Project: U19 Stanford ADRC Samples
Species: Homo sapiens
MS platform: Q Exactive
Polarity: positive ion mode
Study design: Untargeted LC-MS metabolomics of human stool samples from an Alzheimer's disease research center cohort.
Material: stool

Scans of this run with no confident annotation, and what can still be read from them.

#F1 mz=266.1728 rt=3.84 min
strong (>30%): 266.173 [precursor] 137.060 [C8H9O2+ loss of C5H16NNaO] 249.149
medium (5-30%): 137.000 107.086 [C8H11+ loss of C5H14NNaO3] 109.065 [C7H9O+ loss of C6H16NNaO2] 155.011 248.165 231.138 111.044 [C6H7O2+ loss of C7H18NNaO] 125.096 [C8H13O+ loss of C5H12NNaO2] 203.143 185.133 81.070 [C6H9+ loss of C7H16NNaO3] 95.086 [C7H11+ loss of C6H14NNaO3] 213.128 167.107 [C10H15O2+ loss of C3H10NNaO] 123.081 [C8H11O+ loss of C5H14NNaO2] 93.070 [C7H9+ loss of C6H16NNaO3] 119.086 [C9H11+ loss of C4H14NNaO3] 209.117 161.096 [C11H13O+ loss of C2H12NNaO2]
Which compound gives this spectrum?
C13H25NNaO3+; most likely C13H25NO3 as [M+Na]+. No structure assigned. This ion alone may not settle the call.

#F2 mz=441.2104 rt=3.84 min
strong (>30%): 441.210 [precursor]
medium (5-30%): 353.248 371.258 197.079 [C8H14NaO4+] 59.050 [C3H7O+]
weak (<5%): 125.096 [C8H13O+] 389.270 107.086 [C8H11+] 90.977 267.121 [C12H20NaO5+ loss of C8H14O4] 159.117 [C12H15+] 211.095 [C9H16NaO4+] 109.065 [C7H9O+] 95.086 [C7H11+] 85.065 [C5H9O+] 179.107 [C11H15O2+] 95.049 [C6H7O+] 335.237 211.149 [C16H19+] 117.091 [C6H13O2+] 99.044 [C5H7O2+] 253.104 [C11H18NaO5+ loss of C9H16O4]
Which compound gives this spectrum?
C20H34NaO9+; most likely C20H34O9 as [M+Na]+. No structure assigned. This scan alone may not settle the call.

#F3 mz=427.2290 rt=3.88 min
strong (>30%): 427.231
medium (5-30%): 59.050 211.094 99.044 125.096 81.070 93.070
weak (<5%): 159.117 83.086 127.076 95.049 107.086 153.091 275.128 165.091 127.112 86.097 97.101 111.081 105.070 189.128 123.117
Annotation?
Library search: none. Formula: undetermined. Small ions: 159.117 C12H15+, 127.112 C8H15O+, 127.076 C7H11O2+, 125.096 C8H13O+, 123.117 C9H15+, 111.081 C7H11O+, 107.086 C8H11+, 105.070 C8H9+, 99.044 C5H7O2+, 97.101 C7H13+, 95.049 C6H7O+, 93.070 C7H9+, 86.097 C5H12N+, 83.086 C6H11+, 81.070 C6H9+, 59.050 C3H7O+.

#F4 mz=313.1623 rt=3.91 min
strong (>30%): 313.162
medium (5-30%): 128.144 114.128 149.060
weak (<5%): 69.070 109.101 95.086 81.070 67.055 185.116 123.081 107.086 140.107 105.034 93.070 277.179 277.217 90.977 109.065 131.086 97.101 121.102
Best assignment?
The ion is C14H26NaO6+. This ion alone may not settle the call.

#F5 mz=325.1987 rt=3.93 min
strong (>30%): 325.199 [precursor]
medium (5-30%): 303.089 285.078
weak (<5%): 95.086 [C7H11+] 267.069 289.180 88.076 149.060 [C9H9O2+ loss of C7H21NaO3] 93.070 [C7H9+] 308.222 123.081 [C8H11O+] 97.065 [C6H9O+] 291.196 109.065 [C7H9O+] 307.188 [C16H28NaO4+ loss of H2O] 91.892 95.049 [C6H7O+] 99.044 [C5H7O2+] 137.096 [C9H13O+ loss of C7H17NaO4] 121.101 [C9H13+] 71.049 [C4H7O+] 125.096 [C8H13O+]
Which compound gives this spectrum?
C16H30NaO5+; most likely C16H30O5 as [M+Na]+. No structure assigned. This ion alone may not settle the call.

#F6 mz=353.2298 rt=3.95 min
strong (>30%): 353.230 [precursor]
medium (5-30%): 180.102 173.081 [C8H13O4+ loss of C10H21NaO] 95.086 [C7H11+]
weak (<5%): 123.081 [C8H11O+] 273.184 317.212 107.086 [C8H11+] 81.070 [C6H9+] 59.050 [C3H7O+] 125.096 [C8H13O+] 335.221 121.101 [C9H13+] 299.201 109.102 [C8H13+] 159.117 [C12H15+ loss of C6H19NaO5] 217.107 [C10H17O5+ loss of C8H17Na] 99.044 [C5H7O2+] 55.055 [C4H7+] 183.102 [C10H15O3+ loss of C8H19NaO2] 173.133 [C13H17+ loss of C5H17NaO5] 175.112 [C12H15O+ loss of C6H19NaO4]
Identity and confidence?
C18H34NaO5+; most likely C18H34O5 as [M+Na]+. No structure assigned. This scan alone may not settle the call.

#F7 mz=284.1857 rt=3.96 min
strong (>30%): 163.076 249.186
medium (5-30%): 59.050 [C3H7O+] 105.034 [C7H5O+ loss of C8H21NO3] 81.034 [C5H5O+] 121.101 [C9H13+ loss of C6H13NO4] 151.112 [C10H15O+ loss of C5H11NO3] 123.081 [C8H11O+ loss of C7H15NO3] 93.070 [C7H9+ loss of C8H17NO4] 95.086 [C7H11+ loss of C8H15NO4] 117.091 [C6H13O2+ loss of C9H13NO2] 91.893 119.086 [C9H11+ loss of C6H15NO4] 137.097 [C9H13O+ loss of C6H13NO3] 107.086 [C8H11+ loss of C7H15NO4] 109.101 [C8H13+ loss of C7H13NO4] 83.086 [C6H11+] 89.060 97.065 [C6H9O+ loss of C9H17NO3] 81.070 [C6H9+] 135.117 [C10H15+ loss of C5H11NO4] 153.091 [C9H13O2+ loss of C6H13NO2]
Best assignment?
C15H26NO4+; most likely C15H22O4 as [M+NH4]+. No structure assigned.

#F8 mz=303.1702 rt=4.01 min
strong (>30%): 123.044 [C7H7O2+ loss of C10H16N2O] 112.076 [C6H10NO+ loss of C11H13NO2] 243.149 [C15H19N2O+ loss of C2H4O2] 86.097 [C5H12N+]
medium (5-30%): 179.131 [C11H17NO+•] 138.092 [C8H12NO+ loss of C9H11NO2] 84.081 [C5H10N+] 124.048 90.977 69.070 [C5H9+] 189.092 [C12H13O2+ loss of C5H10N2O] 113.079 149.060 [C9H9O2+ loss of C8H14N2O] 166.086 [C9H12NO2+ loss of C8H11NO] 244.153 180.139 [C11H18NO+ loss of C6H5NO2] 164.107 [C10H14NO+ loss of C7H9NO2] 217.086 [C13H13O3+ loss of C4H10N2] 171.081 [C12H11O+ loss of C5H12N2O2]
weak (<5%): 199.076 [C13H11O2+ loss of C4H12N2O] 181.066 87.100
What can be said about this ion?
C17H23N2O3+; most likely C17H22N2O3 as [M+H]+. No structure assigned. This scan alone may not settle the call.
Candidates for C17H22N2O3 [M+H]+, with the chance of each: CCC1=C(C)C(=O)NC1=Cc1[nH]c(C)c(CCC(=O)O)c1C: 0.23 | other: 0.77

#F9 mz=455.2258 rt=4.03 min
strong (>30%): 455.226 [precursor] 267.120 [C12H20NaO5+ loss of C9H16O4]
medium (5-30%): 211.095 [C9H16NaO4+] 125.096 [C8H13O+] 91.891 97.101 [C7H13+] 107.086 [C8H11+] 81.070 [C6H9+] 133.102 [C10H13+] 111.081 [C7H11O+] 135.080 [C9H11O+] 109.101 [C8H13+] 376.852 149.095 [C10H13O+] 83.086 [C6H11+] 85.065 [C5H9O+] 249.758 105.070 [C8H9+] 95.086 [C7H11+] 118.061 218.802 67.055 [C5H7+]
What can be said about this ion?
Ion formula probably C21H36NaO9+.

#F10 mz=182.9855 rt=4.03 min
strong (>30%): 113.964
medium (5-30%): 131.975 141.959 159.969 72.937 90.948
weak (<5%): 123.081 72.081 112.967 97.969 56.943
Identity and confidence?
Reads as inorganic or metal-containing ion.

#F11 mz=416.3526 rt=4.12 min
strong (>30%): 416.352 [precursor]
medium (5-30%): 161.133 [C12H17+] 255.211 [C19H27+ loss of C8H19NO2] 273.222 [C19H29O+ loss of C8H17NO] 230.121 107.086 [C8H11+] 398.342 [C27H44NO+ loss of H2O]
weak (<5%): 93.070 [C7H9+] 227.128 95.085 [C7H11+] 159.117 [C12H15+] 147.117 [C11H15+] 125.096 [C8H13O+] 184.116 111.044 [C6H7O2+] 81.070 [C6H9+] 135.117 [C10H15+] 114.091 [C6H12NO+] 151.112 [C10H15O+] 99.044 [C5H7O2+] 235.085 171.117 [C13H15+]
What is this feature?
Tentatively Tomatidine, CC1CCC2(NC1)OC1CC3C4CCC5CC(O)CCC5(C)C4CCC3(C)C1C2C (C27H45NO2, [M+H]+).
Candidates for C27H45NO2 [M+H]+, with the chance of each: Tomatidine, CC1CCC2(NC1)OC1CC3C4CCC5CC(O)CCC5(C)C4CCC3(C)C1C2C: 0.67 | CC1=C(CCC(C)CN)OC2CC3C4CCC5CC(O)CCC5(C)C4CCC3(C)C12: 0.10 | other: 0.23

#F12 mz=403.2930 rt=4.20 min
strong (>30%): 403.294 [precursor]
medium (5-30%): 95.086 [C7H11+] 81.070 [C6H9+] 109.101 [C8H13+] 90.977 107.086 [C8H11+] 151.112 [C10H15O+] 119.049 [C8H7O+] 119.086 [C9H11+] 239.180 226.129 198.018 125.097 [C8H13O+]
weak (<5%): 149.133 [C11H17+] 136.933 338.996 83.086 [C6H11+] 106.049 [C3H8NO3+] 51.023 [C4H3+]
Annotation?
C22H40N2NaO3+; most likely C22H40N2O3 as [M+Na]+. No structure assigned. This ion alone may not settle the call.

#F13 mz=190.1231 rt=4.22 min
strong (>30%): 128.020 109.065 [C7H9O+ loss of C5H7N] 105.963 132.081 [C9H10N+ loss of C3H6O] 190.123 [precursor] 172.112 [C12H14N+ loss of H2O] 148.112 [C10H14N+ loss of C2H2O]
medium (5-30%): 110.009 108.081 [C7H10N+ loss of C5H6O] 146.097 [C10H12N+ loss of C2H4O] 133.065 [C9H9O+ loss of C3H7N] 149.953 146.030 137.060 108.045 [C6H6NO+ loss of C6H10] 131.086 [C10H11+ loss of C2H5NO] 147.105 94.065 [C6H8N+ loss of C6H8O] 145.102 [C11H13+ loss of CH3NO] 58.066 [C3H8N+ loss of C9H8O] 173.116 91.892
Best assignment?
C12H16NO+; most likely C12H15NO as [M+H]+. No structure assigned.

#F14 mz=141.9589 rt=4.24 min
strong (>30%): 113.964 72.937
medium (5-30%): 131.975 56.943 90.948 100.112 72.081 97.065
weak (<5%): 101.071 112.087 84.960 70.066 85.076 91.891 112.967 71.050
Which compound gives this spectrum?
Reads as inorganic or metal-containing ion.

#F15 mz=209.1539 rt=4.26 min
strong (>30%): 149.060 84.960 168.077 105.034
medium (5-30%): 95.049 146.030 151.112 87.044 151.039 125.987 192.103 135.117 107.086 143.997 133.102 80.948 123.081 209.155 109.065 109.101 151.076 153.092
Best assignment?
The ion is C13H21O2+. This scan alone may not settle the call. Some main peaks are unassigned, so the spectrum may be mixed.

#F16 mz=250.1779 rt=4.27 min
strong (>30%): 250.178 [precursor]
medium (5-30%): 95.086 [C7H11+ loss of C6H14NNaO2] 123.081 [C8H11O+ loss of C5H14NNaO] 133.102 [C10H13+ loss of C3H12NNaO2] 59.050 [C3H7O+ loss of C10H18NNaO] 93.070 [C7H9+ loss of C6H16NNaO2] 121.102 [C9H13+ loss of C4H12NNaO2] 233.154 91.891 224.165 109.101 [C8H13+ loss of C5H12NNaO2] 161.132 [C12H17+ loss of CH8NNaO2] 206.154 126.128 [C8H16N+ loss of C5H9NaO2] 57.070 [C4H9+ loss of C9H16NNaO2] 105.070 [C8H9+ loss of C5H16NNaO2] 191.143 [C13H19O+ loss of H6NNaO] 107.086 [C8H11+ loss of C5H14NNaO2] 79.055 [C6H7+ loss of C7H18NNaO2] 103.866 147.081 123.117 [C9H15+ loss of C4H10NNaO2]
Identity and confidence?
Tentatively CCC12COC(C(C)C)N1C(C(C)C)OC2 (C13H25NO2, [M+Na]+).
Candidates for C13H25NO2 [M+Na]+, with the chance of each: CCC12COC(C(C)C)N1C(C(C)C)OC2: 0.51 | other: 0.49

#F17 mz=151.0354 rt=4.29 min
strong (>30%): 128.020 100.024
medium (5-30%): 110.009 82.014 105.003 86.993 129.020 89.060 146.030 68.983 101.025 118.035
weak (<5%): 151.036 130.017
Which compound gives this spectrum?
Reads as magnesium adduct ion (MgC5H7N2O2+).

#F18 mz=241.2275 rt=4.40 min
strong (>30%): 241.228 [precursor] 73.040 [C2H5N2O+ loss of C12H24]
medium (5-30%): 108.081 [C7H10N+ loss of C7H19NO] 226.081 69.070 [C5H9+ loss of C9H20N2O] 97.101 [C7H13+ loss of C7H16N2O] 198.222 [C13H28N+ loss of HNCO] 61.040 83.086 [C6H11+ loss of C8H18N2O] 111.117 [C8H15+ loss of C6H14N2O] 57.070 [C4H9+ loss of C10H20N2O] 95.086 [C7H11+ loss of C7H18N2O] 81.070 [C6H9+ loss of C8H20N2O] 109.101 [C8H13+ loss of C6H16N2O] 159.969 55.055 [C4H7+ loss of C10H22N2O] 71.086 [C5H11+ loss of C9H18N2O] 106.951 147.117 107.086 [C8H11+ loss of C6H18N2O]
weak (<5%): 121.101 [C9H13+ loss of C5H16N2O] 71.049 [C4H7O+ loss of C10H22N2]
Which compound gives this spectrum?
C14H29N2O+; most likely C14H28N2O as [M+H]+. No structure assigned.
Candidates for C14H28N2O [M+H]+, with the chance of each: 5,5-dipentyl-1,3-diazinan-2-one, CCCCCC1(CCCCC)CNC(=O)NC1: 0.08 | 4-undecylimidazolidin-2-one, CCCCCCCCCCCC1CNC(=O)N1: 0.08 | other: 0.84

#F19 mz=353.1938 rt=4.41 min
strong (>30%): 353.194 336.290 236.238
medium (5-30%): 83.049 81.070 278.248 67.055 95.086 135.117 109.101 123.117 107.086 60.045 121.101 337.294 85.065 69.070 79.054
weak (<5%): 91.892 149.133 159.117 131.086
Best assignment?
The ion is C17H30NaO6+. This ion alone may not settle the call.

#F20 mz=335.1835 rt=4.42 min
strong (>30%): 335.183 [precursor]
medium (5-30%): 81.070 [C6H9+] 90.977 121.102 [C9H13+] 85.065 [C5H9O+] 123.080 [C8H11O+] 81.034 [C5H5O+] 83.086 [C6H11+] 145.102 [C11H13+ loss of C6H15NaO5] 319.227 99.044 [C5H7O2+] 115.075 [C6H11O2+] 95.086 [C7H11+] 121.065 [C8H9O+] 153.197 109.065 [C7H9O+] 67.055 [C5H7+] 109.101 [C8H13+] 85.979 72.016 64.900
Annotation?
Tentatively Arteether, CCOC1OC2OC3(C)CCC4C(C)CCC(C1C)C24OO3 (C17H28O5, [M+Na]+). This scan alone may not settle the call.
Candidates for C17H28O5 [M+Na]+, with the chance of each: Arteether, CCOC1OC2OC3(C)CCC4C(C)CCC(C1C)C24OO3: 0.54 | other: 0.46

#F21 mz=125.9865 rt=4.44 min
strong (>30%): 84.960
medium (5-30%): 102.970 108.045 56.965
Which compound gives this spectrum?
Reads as calcium adduct ion (CaC3H4NO2+).

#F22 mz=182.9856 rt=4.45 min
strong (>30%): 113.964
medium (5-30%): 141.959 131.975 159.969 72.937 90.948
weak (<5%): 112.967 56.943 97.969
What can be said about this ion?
Reads as inorganic or metal-containing ion.
